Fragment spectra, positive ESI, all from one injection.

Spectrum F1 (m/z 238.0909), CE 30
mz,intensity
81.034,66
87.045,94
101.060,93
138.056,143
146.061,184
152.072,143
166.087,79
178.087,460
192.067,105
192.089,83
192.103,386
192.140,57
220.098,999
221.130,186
Ion formula probably C11H13N2O4+. The selected precursor is its M+1 isotope peak.

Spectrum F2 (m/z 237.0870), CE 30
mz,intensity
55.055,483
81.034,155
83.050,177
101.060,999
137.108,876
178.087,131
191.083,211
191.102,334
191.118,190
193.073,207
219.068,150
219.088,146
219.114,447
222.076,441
Ion formula probably C11H13N2O4+. A better scan would help confirm this.

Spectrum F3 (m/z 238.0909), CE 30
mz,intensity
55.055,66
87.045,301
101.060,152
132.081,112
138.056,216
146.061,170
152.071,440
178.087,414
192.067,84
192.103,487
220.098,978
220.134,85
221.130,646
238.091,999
Ion formula probably C11H13N2O4+. The selected precursor is its M+1 isotope peak.

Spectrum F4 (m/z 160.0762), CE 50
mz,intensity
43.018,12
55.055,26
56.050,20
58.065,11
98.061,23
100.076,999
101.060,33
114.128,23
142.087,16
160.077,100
Ion formula C10H10NO+; adduct and structure open.

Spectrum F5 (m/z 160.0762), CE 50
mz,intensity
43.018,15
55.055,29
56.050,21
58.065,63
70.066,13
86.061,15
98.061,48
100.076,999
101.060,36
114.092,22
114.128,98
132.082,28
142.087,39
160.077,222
Ion formula C10H10NO+; adduct and structure open.

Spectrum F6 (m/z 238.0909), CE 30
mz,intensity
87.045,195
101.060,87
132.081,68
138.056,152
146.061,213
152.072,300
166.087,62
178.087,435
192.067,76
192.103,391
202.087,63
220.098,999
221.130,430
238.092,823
Ion formula probably C11H13N2O4+. The selected precursor is its M+1 isotope peak.

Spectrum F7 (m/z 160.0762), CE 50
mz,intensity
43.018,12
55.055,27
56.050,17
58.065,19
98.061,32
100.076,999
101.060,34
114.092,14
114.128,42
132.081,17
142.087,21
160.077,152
Ion formula C10H10NO+; adduct and structure open.

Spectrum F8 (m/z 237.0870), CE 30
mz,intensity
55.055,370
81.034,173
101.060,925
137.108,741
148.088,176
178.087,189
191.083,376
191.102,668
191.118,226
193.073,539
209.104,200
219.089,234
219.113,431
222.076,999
Ion formula probably C11H13N2O4+. A better scan would help confirm this.

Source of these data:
Mass spectrometer: Thermo Orbitrap Exploris 480
Preparation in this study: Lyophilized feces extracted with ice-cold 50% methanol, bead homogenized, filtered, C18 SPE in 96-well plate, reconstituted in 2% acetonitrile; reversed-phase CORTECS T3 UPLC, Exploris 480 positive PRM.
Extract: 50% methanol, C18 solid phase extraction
Clinical group: ME/CFS patient
Material: feces
This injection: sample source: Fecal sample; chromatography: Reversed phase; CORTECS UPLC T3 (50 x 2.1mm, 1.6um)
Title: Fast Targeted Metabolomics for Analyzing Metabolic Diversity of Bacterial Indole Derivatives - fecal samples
